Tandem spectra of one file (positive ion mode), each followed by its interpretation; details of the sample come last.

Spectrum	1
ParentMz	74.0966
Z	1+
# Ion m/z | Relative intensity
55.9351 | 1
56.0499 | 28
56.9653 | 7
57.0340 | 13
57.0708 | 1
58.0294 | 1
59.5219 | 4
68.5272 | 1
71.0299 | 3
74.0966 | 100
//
Best ion formula, uncertain: C4H12N+. Elutes at 10 s.

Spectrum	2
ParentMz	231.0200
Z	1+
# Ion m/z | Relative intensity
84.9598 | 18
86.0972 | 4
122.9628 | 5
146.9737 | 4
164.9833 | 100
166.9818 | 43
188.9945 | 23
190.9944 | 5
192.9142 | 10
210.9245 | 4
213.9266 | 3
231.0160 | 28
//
Likely inorganic or metal-containing ion. (p = 0.80). Elutes at 14 s.

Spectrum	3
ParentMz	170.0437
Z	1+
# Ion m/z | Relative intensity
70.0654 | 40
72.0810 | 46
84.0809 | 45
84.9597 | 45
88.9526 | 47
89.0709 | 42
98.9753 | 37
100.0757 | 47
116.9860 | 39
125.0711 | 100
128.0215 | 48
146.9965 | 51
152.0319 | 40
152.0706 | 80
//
Best ion formula, uncertain: C5H9NNaO4+. Much of the strong signal is not assigned to this ion. Elutes at 22 s.

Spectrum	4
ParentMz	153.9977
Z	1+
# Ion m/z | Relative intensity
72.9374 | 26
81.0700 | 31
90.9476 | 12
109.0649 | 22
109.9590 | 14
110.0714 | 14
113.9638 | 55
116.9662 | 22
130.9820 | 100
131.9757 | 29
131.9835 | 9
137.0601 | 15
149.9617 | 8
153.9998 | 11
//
Likely inorganic or metal-containing ion. (p = 0.80). Elutes at 40 s.

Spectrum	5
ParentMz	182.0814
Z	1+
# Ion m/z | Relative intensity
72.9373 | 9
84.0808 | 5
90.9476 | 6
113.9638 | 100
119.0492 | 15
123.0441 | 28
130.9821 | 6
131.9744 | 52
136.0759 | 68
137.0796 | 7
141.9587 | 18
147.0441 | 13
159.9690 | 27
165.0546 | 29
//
Ion formula C9H12NO3+; adduct and structure open. Much of the strong signal is not assigned to this ion. Elutes at 42 s.

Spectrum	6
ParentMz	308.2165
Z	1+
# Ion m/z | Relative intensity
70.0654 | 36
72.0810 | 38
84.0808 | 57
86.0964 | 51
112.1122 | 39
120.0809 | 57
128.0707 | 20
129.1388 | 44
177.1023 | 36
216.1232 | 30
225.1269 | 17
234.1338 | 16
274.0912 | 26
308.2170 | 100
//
Best ion formula, uncertain: C13H30N3O5+. (p = 0.52). Elutes at 42 s.
Peaks:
- 308.2170 = precursor
- 234.1338 = C10H20NO5+ loss of C3H10N2
- 216.1232 = C10H18NO4+ loss of C3H12N2O
- 177.1023 = C10H13N2O+
- 129.1388 = C7H17N2+
- 128.0707 = C6H10NO2+
- 120.0809 = C8H10N+
- 112.1122 = C7H14N+
- 86.0964 = C5H12N+
- 84.0808 = C5H10N+
- 72.0810 = C4H10N+
- 70.0654 = C4H8N+
Chance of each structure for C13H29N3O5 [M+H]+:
- NCCCNCCCCNCC(=O)C(O)C(O)C(O)CO (in silico): 0.12
- not listed: 0.88

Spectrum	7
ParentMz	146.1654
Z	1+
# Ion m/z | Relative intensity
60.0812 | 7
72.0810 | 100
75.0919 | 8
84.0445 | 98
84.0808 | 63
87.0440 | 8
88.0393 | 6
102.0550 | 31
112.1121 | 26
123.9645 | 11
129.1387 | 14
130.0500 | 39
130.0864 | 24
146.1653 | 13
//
Best structure, with high confidence: spermidine, NCCCCNCCCN (C7H19N3, [M+H]+). Much of the strong signal is not assigned to this ion. Elutes at 43 s.

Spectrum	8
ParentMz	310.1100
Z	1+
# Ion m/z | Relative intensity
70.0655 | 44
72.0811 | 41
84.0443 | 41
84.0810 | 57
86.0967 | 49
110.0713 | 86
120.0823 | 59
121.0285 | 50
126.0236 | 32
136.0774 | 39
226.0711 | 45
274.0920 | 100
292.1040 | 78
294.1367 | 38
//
By mass alone: 86.0967 C5H12N+, 84.0810 C5H10N+, 84.0443 C4H6NO+, 72.0811 C4H10N+, 70.0655 C4H8N+. Often a marker: 86.0967 (leucine or isoleucine immonium), 84.0810 (lysine or pipecolate immonium), 84.0443 (glutamate or glutamine fragment); isomers are possible. Elutes at 55 s.

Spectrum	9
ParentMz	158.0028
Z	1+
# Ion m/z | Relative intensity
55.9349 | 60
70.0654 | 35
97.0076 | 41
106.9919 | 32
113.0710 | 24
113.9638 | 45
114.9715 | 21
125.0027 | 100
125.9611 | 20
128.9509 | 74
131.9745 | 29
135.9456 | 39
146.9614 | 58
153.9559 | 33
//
Likely inorganic or metal-containing ion. (p = 0.80). Elutes at 59 s.

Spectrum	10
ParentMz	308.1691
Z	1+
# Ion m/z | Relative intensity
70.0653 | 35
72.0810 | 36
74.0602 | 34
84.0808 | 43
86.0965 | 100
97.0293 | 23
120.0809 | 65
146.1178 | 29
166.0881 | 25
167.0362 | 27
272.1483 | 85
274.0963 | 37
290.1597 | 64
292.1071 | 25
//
Best ion formula, uncertain: C13H26NO7+. (p = 0.52). Elutes at 65 s.
Peaks:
- 290.1597 = C13H24NO6+ loss of H2O
- 272.1483 = C13H22NO5+ loss of 2 H2O
- 146.1178 = C7H16NO2+
- 120.0809 = C8H10N+
- 97.0293 = C5H5O2+
- 86.0965 = C5H12N+
- 84.0808 = C5H10N+
- 74.0602 = C3H8NO+
- 72.0810 = C4H10N+
- 70.0653 = C4H8N+

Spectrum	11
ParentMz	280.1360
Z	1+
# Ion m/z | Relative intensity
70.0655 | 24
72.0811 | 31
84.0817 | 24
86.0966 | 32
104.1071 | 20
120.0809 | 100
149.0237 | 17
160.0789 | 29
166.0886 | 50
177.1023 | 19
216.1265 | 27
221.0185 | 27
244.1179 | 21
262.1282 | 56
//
By mass alone: 120.0809 C8H10N+, 104.1071 C5H14NO+, 86.0966 C5H12N+, 84.0817 C5H10N+, 72.0811 C4H10N+, 70.0655 C4H8N+. Often a marker: 120.0809 (phenylalanine immonium), 104.1071 (choline), 86.0966 (leucine or isoleucine immonium); isomers are possible. Elutes at 70 s.

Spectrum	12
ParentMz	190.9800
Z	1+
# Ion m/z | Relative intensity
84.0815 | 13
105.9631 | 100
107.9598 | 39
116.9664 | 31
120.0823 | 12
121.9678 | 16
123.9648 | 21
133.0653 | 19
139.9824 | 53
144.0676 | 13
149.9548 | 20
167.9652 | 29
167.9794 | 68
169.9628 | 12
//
Likely inorganic or metal-containing ion. (p = 0.80). Elutes at 78 s.

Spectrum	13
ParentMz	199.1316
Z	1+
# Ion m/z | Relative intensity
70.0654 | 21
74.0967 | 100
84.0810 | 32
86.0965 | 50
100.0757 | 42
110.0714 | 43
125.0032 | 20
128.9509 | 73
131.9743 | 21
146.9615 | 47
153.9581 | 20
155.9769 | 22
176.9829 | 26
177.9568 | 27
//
By mass alone: 74.0967 C4H12N+. Elutes at 82 s.

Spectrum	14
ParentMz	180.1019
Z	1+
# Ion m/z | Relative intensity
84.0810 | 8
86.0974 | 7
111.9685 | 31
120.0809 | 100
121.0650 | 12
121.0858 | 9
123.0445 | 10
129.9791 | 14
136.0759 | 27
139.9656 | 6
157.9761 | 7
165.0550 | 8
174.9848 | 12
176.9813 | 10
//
[M+H]+ of C10H13NO2; best candidate, uncertain: Methyl l-phenylalaninate, COC(=O)C(N)Cc1ccccc1. (p = 0.68). Elutes at 90 s.
Peaks:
- 136.0759 = C8H10NO+ loss of C2H4O
- 123.0445 = C7H7O2+ loss of C3H7N
- 121.0650 = C8H9O+ loss of C2H5NO
- 120.0809 = C8H10N+ loss of C2H4O2
- 84.0810 = C5H10N+ loss of C5H4O2
Chance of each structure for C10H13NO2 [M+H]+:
- Methyl l-phenylalaninate, COC(=O)C(N)Cc1ccccc1: 0.68
- not listed: 0.32

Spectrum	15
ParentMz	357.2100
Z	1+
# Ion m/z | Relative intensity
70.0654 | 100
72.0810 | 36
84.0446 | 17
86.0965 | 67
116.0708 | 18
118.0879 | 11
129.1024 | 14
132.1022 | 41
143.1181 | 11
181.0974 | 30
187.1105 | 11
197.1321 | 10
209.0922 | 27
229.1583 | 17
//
By mass alone: 116.0708 C5H10NO2+, 86.0965 C5H12N+, 84.0446 C4H6NO+, 72.0810 C4H10N+, 70.0654 C4H8N+. Often a marker: 86.0965 (leucine or isoleucine immonium), 84.0446 (glutamate or glutamine fragment), 70.0654 (proline immonium); isomers are possible. Elutes at 92 s.

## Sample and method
Species: Mus musculus
Mass spectrometer: Q Exactive
Preparation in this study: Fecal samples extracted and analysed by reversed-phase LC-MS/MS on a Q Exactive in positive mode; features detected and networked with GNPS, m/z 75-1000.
Treatment: air (control)
Time: age 13.5 weeks
Method: RPLC positive mode Q Exactive
Material: feces
Health: healthy
Medium: high-fat diet
Genotype: Ldlr knockout
Project: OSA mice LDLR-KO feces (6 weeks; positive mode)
